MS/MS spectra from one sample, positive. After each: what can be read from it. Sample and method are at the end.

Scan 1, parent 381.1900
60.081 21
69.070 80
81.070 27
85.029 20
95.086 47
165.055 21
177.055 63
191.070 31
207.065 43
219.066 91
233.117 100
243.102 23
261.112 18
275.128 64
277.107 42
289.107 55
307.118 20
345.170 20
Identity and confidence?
Ion C20H29O7+, likely [M+H]+ of C20H28O7; structure open. (p = 0.77). It comes off at 4.3 min.
Structure candidates for C20H28O7 [M+H]+, most likely first: CC(C)=CCC1(O)C(=O)C(C(=O)C(C)C)=C(O)C1(O)C(=O)C=CC(C)(C)O, p=0.41; CC(C)=CC1C(=O)C2(O)C(O)=C(C(=O)C(C)C)C(=O)C2(O)CC1C(C)(C)O, p=0.03; not listed, p=0.56
Peaks: 69.070: C5H9+; 81.070: C6H9+; 85.029: C4H5O2+; 95.086: C7H11+; 165.055: C9H9O3+; 177.055: C10H9O3+; 191.070: C11H11O3+; 207.065: C11H11O4+; 219.066: C12H11O4+; 233.117: C14H17O3+; 261.112: C15H17O4+; 275.128: C16H19O4+; 277.107: C15H17O5+; 307.118: C16H19O6+; 345.170: C20H25O5+

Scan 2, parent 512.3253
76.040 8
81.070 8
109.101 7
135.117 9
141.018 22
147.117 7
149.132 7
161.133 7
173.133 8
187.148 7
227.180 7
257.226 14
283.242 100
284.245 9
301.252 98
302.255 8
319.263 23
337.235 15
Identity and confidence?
Ion formula probably C27H46NO8+. A better scan would help confirm this. (p = 0.69). It comes off at 4.3 min.
Structure candidates for C27H42O8 [M+NH4]+, most likely first: CC(=O)C1CCC2C3CCC4CC(OC5OC(C(=O)O)C(O)C(O)C5O)CCC4(C)C3CCC12C (in silico), p=0.12; not listed, p=0.88
Peaks: 81.070: C6H9+; 109.101: C8H13+; 135.117: C10H15+; 141.018: C6H5O4+; 147.117: C11H15+; 149.132: C11H17+; 161.133: C12H17+; 173.133: C13H17+; 187.148: C14H19+; 227.180: C17H23+; 257.226: C19H29+; 283.242: C21H31+; 301.252: C21H33O+; 319.263: C21H35O2+

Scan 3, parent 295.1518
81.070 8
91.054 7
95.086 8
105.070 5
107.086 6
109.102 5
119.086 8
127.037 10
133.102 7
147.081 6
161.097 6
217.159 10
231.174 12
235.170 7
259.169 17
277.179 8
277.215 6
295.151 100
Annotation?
Composition C14H24NaO5+; not identified further. This ion alone may not settle the call. (p = 0.94). It comes off at 4.3 min.
Peaks: 81.070: C6H9+; 91.054: C7H7+; 95.086: C7H11+; 105.070: C8H9+; 107.086: C8H11+; 109.102: C8H13+; 119.086: C9H11+; 127.037: C4H8NaO3+; 133.102: C10H13+; 147.081: C10H11O+; 161.097: C11H13O+; 295.151: C14H24NaO5+ precursor

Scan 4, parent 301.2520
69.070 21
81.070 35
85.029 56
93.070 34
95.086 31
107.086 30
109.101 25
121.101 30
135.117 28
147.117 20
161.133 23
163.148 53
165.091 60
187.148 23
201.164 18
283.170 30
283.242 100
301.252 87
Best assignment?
Ion formula probably C21H33O+. (p = 0.76). It comes off at 4.3 min.
Peaks: 69.070: C5H9+; 81.070: C6H9+; 93.070: C7H9+; 95.086: C7H11+; 107.086: C8H11+; 109.101: C8H13+; 121.101: C9H13+; 135.117: C10H15+; 147.117: C11H15+; 161.133: C12H17+; 163.148: C12H19+; 187.148: C14H19+; 201.164: C15H21+; 283.242: C21H31+; 301.252: C21H33O+ precursor

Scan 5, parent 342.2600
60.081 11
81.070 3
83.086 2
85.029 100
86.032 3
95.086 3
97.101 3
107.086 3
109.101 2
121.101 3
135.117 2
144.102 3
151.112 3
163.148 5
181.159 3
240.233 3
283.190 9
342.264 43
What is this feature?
Low-mass fragments fit 85.029 C4H5O2+, 60.081 C3H10N+. Possible markers: 85.029 (the acylcarnitine marker). No confident formula. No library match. It comes off at 4.3 min.

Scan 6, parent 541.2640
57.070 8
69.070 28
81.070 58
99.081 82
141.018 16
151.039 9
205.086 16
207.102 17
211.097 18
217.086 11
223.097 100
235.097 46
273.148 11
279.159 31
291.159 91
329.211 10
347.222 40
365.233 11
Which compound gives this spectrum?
Ion formula probably C27H41O11+. (p = 0.74). It comes off at 4.3 min.
Peaks: 57.070: C4H9+; 69.070: C5H9+; 81.070: C6H9+; 99.081: C6H11O+; 141.018: C6H5O4+; 151.039: C8H7O3+; 205.086: C12H13O3+; 207.102: C12H15O3+; 211.097: C11H15O4+; 217.086: C13H13O3+; 223.097: C12H15O4+; 235.097: C13H15O4+; 273.148: C17H21O3+; 279.159: C16H23O4+; 291.159: C17H23O4+; 329.211: C21H29O3+; 347.222: C21H31O4+; 365.233: C21H33O5+

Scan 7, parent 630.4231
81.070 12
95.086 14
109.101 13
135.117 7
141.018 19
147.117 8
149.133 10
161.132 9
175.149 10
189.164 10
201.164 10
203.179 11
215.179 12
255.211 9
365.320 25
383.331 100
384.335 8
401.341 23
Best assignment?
Ion C33H60NO10+, likely [M+NH4]+ of C33H56O10; structure open. It comes off at 4.3 min.

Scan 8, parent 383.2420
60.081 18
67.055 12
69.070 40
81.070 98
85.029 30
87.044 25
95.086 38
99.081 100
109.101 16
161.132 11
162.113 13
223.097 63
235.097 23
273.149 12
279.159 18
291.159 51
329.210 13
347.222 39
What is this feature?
Ion formula probably C21H35O6+. This ion alone may not settle the call. (p = 0.63). It comes off at 4.4 min.
Peaks: 67.055: C5H7+; 69.070: C5H9+; 81.070: C6H9+; 85.029: C4H5O2+; 87.044: C4H7O2+; 95.086: C7H11+; 99.081: C6H11O+; 109.101: C8H13+; 161.132: C12H17+; 223.097: C12H15O4+; 279.159: C16H23O4+; 329.210: C21H29O3+; 347.222: C21H31O4+

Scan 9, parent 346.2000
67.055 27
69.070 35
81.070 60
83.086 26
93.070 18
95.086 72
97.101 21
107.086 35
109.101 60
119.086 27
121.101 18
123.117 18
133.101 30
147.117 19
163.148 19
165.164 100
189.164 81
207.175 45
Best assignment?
Formula candidates: C20H28NO4+, score 0.65. Assuming C20H28NO4+: peaks explained: 207.175 C14H23O+, 189.164 C14H21+, 165.164 C12H21+, 163.148 C12H19+, 147.117 C11H15+, 133.101 C10H13+, 123.117 C9H15+, 121.101 C9H13+, 119.086 C9H11+, 109.101 C8H13+, 107.086 C8H11+, 97.101 C7H13+, 95.086 C7H11+, 93.070 C7H9+, 83.086 C6H11+, 81.070 C6H9+, 69.070 C5H9+, 67.055 C5H7+. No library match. It comes off at 4.4 min.

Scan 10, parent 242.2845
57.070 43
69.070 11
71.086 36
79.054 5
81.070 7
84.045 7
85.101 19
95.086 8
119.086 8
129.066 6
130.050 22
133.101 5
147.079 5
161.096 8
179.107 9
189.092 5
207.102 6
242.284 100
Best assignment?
Composition C16H36N+; not identified further. A better scan would help confirm this. It comes off at 4.4 min.

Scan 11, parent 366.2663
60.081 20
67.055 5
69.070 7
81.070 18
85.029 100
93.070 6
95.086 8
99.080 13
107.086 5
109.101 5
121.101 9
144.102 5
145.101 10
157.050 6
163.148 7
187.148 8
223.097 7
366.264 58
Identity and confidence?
Probably CAR 14:3, C21H35NO4, as [M+H]+. (p = 0.77). It comes off at 4.4 min.
Peaks: 60.081: C3H10N+; 67.055: C5H7+; 69.070: C5H9+; 81.070: C6H9+; 85.029: C4H5O2+; 93.070: C7H9+; 95.086: C7H11+; 99.080: C6H11O+; 107.086: C8H11+; 109.101: C8H13+; 121.101: C9H13+; 144.102: C7H14NO2+; 145.101: C11H13+; 157.050: C7H9O4+; 163.148: C12H19+; 187.148: C14H19+; 223.097: C12H15O4+; 366.264: C21H36NO4+ precursor

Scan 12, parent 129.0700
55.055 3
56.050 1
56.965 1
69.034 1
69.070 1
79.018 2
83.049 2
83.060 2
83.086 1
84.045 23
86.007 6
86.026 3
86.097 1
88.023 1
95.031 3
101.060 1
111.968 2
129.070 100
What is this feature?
Ion formula probably C10H9+. It comes off at 4.4 min.

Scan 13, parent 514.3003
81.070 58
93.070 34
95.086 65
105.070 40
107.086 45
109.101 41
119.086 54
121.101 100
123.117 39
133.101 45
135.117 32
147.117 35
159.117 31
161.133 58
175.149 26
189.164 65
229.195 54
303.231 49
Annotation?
Formula candidates: C26H44NO9+, score 0.69. Assuming C26H44NO9+: fragment formulas: 303.231 C20H31O2+, 229.195 C17H25+, 189.164 C14H21+, 175.149 C13H19+, 161.133 C12H17+, 159.117 C12H15+, 147.117 C11H15+, 135.117 C10H15+, 133.101 C10H13+, 123.117 C9H15+, 121.101 C9H13+, 119.086 C9H11+, 109.101 C8H13+, 107.086 C8H11+, 105.070 C8H9+, 95.086 C7H11+, 93.070 C7H9+, 81.070 C6H9+. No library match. It comes off at 4.4 min.

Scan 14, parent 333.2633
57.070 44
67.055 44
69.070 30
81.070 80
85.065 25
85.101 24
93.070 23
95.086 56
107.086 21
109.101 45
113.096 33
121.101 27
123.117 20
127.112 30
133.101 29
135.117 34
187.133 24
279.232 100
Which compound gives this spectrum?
Ion C18H37O5+, likely [M+H]+ of C18H36O5; structure open. (p = 0.97). It comes off at 4.4 min.
Structure candidates for C18H36O5 [M+H]+, most likely first: 9,11,12-trihydroxyoctadecanoic acid, CCCCCCC(O)C(O)CC(O)CCCCCCCC(=O)O, p=0.09; 10,11,12-trihydroxyoctadecanoic acid, CCCCCCC(O)C(O)C(O)CCCCCCCCC(=O)O, p=0.06; 9,10,12-trihydroxyoctadecanoic acid, CCCCCCC(O)CC(O)C(O)CCCCCCCC(=O)O, p=0.05; not listed, p=0.80
Peaks: 57.070: C4H9+; 67.055: C5H7+; 69.070: C5H9+; 81.070: C6H9+; 85.065: C5H9O+; 85.101: C6H13+; 93.070: C7H9+; 95.086: C7H11+; 107.086: C8H11+; 109.101: C8H13+; 113.096: C7H13O+; 121.101: C9H13+; 123.117: C9H15+; 127.112: C8H15O+; 133.101: C10H13+; 135.117: C10H15+; 187.133: C10H19O3+; 279.232: C18H31O2+

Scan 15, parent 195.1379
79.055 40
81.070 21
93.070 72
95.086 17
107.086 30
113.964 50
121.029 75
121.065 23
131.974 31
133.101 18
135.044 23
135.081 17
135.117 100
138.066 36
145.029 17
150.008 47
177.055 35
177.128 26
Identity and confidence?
Ion C12H19O2+, likely [M+H]+ of C12H18O2; structure open. (p = 0.73). It comes off at 4.4 min.
Peaks: 79.055: C6H7+; 81.070: C6H9+; 93.070: C7H9+; 95.086: C7H11+; 107.086: C8H11+; 121.065: C8H9O+; 133.101: C10H13+; 135.081: C9H11O+; 135.117: C10H15+; 177.128: C12H17O+

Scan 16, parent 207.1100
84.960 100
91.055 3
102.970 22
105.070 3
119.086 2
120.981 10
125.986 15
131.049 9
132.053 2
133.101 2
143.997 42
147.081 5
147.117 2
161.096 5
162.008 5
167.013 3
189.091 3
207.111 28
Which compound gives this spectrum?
Ion formula probably C9H16N2NaO2+. This ion alone may not settle the call. Some main peaks are unassigned, so the spectrum may be mixed. It comes off at 4.4 min.

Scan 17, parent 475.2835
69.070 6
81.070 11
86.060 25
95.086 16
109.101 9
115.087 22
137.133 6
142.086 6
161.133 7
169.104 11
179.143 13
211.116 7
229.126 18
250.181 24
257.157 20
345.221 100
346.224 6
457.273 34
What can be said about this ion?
Ion C23H43N2O6S+, likely [M+H]+ of C23H42N2O6S; structure open. (p = 0.84). It comes off at 4.5 min.
Peaks: 69.070: C5H9+; 81.070: C6H9+; 86.060: C4H8NO+; 95.086: C7H11+; 109.101: C8H13+; 115.087: C5H11N2O+; 137.133: C10H17+; 142.086: C7H12NO2+; 161.133: C12H17+; 169.104: C10H17S+; 179.143: C12H19O+; 211.116: C12H19OS+; 229.126: C12H21O2S+; 250.181: C15H24NO2+; 257.157: C14H25O2S+; 345.221: C17H33N2O3S+; 457.273: C23H41N2O5S+

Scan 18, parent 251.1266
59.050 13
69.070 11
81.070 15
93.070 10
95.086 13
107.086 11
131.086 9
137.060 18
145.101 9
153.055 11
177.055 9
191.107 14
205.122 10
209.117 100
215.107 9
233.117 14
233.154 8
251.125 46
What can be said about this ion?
Reads as magnesium adduct ion (MgC14H17N3+). (p = 0.52). It comes off at 4.5 min.

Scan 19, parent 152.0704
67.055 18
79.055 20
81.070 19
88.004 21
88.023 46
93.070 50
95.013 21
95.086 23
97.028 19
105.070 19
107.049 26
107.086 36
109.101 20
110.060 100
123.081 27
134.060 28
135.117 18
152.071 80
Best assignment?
Ion C8H10NO2+, likely [M+H]+ of C8H9NO2; structure open. (p = 0.81). It comes off at 4.5 min.
Structure candidates for C8H9NO2 [M+H]+, most likely first: Acetaminophen, CC(=O)Nc1ccc(O)cc1, p=0.17; 3-Acetamidophenol, CC(=O)Nc1cccc(O)c1, p=0.09; N-(6-oxocyclohexa-1,4-dien-1-yl)acetamide, CC(=O)NC1=CCC=CC1=O, p=0.04; not listed, p=0.70
Peaks: 67.055: C5H7+; 79.055: C6H7+; 81.070: C6H9+; 93.070: C7H9+; 95.013: C5H3O2+; 97.028: C5H5O2+; 107.049: C7H7O+; 110.060: C6H8NO+; 134.060: C8H8NO+; 152.071: C8H10NO2+ precursor

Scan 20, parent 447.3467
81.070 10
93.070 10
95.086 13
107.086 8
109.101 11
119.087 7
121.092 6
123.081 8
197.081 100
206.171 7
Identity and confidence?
Tentatively CCCCCCCCC=CCCCCCCCCCC1=C(C)C(=O)C(OC)=C(OC)C1=O or a related isomer (C28H46O4, [M+H]+). (p = 0.54). It comes off at 4.5 min.
Structure candidates for C28H46O4 [M+H]+, most likely first: CCCCCCCCC=CCCCCCCCCCC1=C(C)C(=O)C(OC)=C(OC)C1=O, p=0.54; not listed, p=0.46
Peaks: 81.070: C6H9+; 93.070: C7H9+; 95.086: C7H11+; 107.086: C8H11+; 109.101: C8H13+; 123.081: C8H11O+; 197.081: C10H13O4+

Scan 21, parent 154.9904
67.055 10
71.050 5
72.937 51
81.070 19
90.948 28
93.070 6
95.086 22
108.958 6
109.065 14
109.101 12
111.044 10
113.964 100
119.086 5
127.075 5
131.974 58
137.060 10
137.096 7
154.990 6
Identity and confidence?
Likely inorganic or metal-containing ion. (p = 0.80). It comes off at 4.5 min.

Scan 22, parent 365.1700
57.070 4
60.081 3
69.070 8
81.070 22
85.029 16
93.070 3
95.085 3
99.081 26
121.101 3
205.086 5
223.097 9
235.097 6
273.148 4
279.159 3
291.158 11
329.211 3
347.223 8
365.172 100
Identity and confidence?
Low-mass fragments fit 121.101 C9H13+, 95.085 C7H11+, 93.070 C7H9+, 85.029 C4H5O2+, 81.070 C6H9+, 69.070 C5H9+, 60.081 C3H10N+, 57.070 C4H9+. Possible markers: 85.029 (the acylcarnitine marker). Formula candidates: C18H25N2O6+, score 0.10. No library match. It comes off at 4.5 min.

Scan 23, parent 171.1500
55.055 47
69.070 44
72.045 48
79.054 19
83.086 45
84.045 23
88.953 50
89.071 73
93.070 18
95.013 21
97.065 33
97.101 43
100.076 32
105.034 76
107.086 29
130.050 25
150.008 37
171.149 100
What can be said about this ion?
Ion C9H19N2O+, likely [M+H]+ of C9H18N2O; structure open. A better scan would help confirm this. (p = 0.81). It comes off at 4.5 min.
Peaks: 55.055: C4H7+; 69.070: C5H9+; 72.045: C3H6NO+; 79.054: C6H7+; 83.086: C6H11+; 84.045: C4H6NO+; 89.071: C3H9N2O+; 93.070: C7H9+; 97.065: C6H9O+; 97.101: C7H13+; 100.076: C5H10NO+; 107.086: C8H11+; 171.149: C9H19N2O+ precursor

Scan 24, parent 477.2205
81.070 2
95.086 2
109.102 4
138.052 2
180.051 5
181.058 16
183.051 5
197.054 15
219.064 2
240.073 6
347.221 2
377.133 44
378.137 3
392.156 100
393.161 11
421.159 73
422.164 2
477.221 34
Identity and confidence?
Precursor loses C4H8 to 421.159. Formula candidates: C22H34N2NaO8+, score 0.16. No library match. It comes off at 4.5 min.

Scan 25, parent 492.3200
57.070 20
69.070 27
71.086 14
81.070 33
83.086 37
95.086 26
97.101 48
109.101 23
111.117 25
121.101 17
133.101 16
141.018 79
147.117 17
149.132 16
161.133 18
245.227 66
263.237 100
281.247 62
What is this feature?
Ion C24H46NO9+, likely [M+NH4]+ of C24H42O9; structure open. A better scan would help confirm this. (p = 0.85). It comes off at 4.5 min.
Structure candidates for C24H42O9 [M+NH4]+, most likely first: CCCCCCC(CC=CCCCCCCCC(=O)O)OC1OC(C(=O)O)C(O)C(O)C1O (in silico), p=0.07; CCCCCCCCC=CC(CCCCCCC(=O)O)OC1OC(C(=O)O)C(O)C(O)C1O (in silico), p=0.03; not listed, p=0.90
Peaks: 57.070: C4H9+; 69.070: C5H9+; 71.086: C5H11+; 81.070: C6H9+; 83.086: C6H11+; 95.086: C7H11+; 97.101: C7H13+; 109.101: C8H13+; 111.117: C8H15+; 121.101: C9H13+; 133.101: C10H13+; 141.018: C6H5O4+; 147.117: C11H15+; 149.132: C11H17+; 161.133: C12H17+; 245.227: C18H29+; 263.237: C18H31O+; 281.247: C18H33O2+

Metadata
Source: Homo sapiens
MS platform: Q Exactive
This injection: extract: methanol; material: urine; clinical group: healthy; method: C18 positive ESI, Q Exactive
Study: Amerindians UrbanizationGradient
